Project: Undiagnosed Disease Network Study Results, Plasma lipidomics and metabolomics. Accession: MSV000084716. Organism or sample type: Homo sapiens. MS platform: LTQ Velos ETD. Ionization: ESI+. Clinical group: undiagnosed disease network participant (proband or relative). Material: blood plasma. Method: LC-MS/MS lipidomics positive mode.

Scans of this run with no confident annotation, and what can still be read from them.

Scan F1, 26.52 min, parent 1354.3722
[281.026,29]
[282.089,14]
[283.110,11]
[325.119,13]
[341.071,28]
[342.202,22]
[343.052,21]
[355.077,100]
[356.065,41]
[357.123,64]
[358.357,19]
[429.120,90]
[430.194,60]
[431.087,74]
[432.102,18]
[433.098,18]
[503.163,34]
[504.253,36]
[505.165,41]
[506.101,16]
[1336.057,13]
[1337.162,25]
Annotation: Reads as siloxane background ion. This scan alone may not settle the call. Confidence 0.93.

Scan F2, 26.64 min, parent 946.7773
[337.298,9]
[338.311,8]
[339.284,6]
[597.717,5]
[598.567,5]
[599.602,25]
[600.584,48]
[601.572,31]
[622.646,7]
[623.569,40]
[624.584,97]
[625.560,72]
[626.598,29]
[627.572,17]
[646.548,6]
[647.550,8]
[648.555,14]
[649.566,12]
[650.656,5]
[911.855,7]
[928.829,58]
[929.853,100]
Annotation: Ion formula probably C61H102NO6+. What was isolated is the M+2 isotope of that ion. Confidence 0.83.

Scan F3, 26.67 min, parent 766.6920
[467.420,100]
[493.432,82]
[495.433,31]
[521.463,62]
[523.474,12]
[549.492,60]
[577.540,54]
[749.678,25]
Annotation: The ion is C47H92NO6+.

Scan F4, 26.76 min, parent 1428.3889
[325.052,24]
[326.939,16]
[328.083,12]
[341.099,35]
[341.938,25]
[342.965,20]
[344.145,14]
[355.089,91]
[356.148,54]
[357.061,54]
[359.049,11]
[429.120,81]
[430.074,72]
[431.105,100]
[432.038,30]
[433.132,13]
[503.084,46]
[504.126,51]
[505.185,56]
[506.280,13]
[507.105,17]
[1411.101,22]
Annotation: Reads as siloxane background ion. This scan alone may not settle the call. Confidence 0.93.

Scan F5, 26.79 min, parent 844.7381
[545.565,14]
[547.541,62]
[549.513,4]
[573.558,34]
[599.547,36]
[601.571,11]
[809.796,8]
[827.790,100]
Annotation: Ion formula probably C53H98NO6+. This scan alone may not settle the call.

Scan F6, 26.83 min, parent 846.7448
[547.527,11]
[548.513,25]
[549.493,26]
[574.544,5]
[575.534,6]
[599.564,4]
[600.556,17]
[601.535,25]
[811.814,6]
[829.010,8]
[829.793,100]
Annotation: Ion formula probably C53H98NO6+. What was isolated is the M+2 isotope of that ion.

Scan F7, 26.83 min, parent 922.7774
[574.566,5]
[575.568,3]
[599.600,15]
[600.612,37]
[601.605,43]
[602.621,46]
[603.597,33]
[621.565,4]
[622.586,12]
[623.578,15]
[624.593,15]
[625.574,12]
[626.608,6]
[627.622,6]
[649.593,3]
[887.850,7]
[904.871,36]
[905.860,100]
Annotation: Ion formula probably C59H102NO6+. What was isolated is the M+2 isotope of that ion.

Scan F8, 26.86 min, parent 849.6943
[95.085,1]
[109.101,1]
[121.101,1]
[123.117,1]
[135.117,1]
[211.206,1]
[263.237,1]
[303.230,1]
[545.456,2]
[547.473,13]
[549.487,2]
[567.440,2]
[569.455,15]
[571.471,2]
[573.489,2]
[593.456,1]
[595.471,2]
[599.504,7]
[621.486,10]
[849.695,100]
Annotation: Ion formula probably C53H94NaO6+.
Peaks:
849.695: precursor
621.486: C39H66NaO4+
593.456: C37H62NaO4+
303.230: C18H32NaO2+
263.237: C18H31O+
211.206: C14H27O+
123.117: C9H15+
109.101: C8H13+
95.085: C7H11+
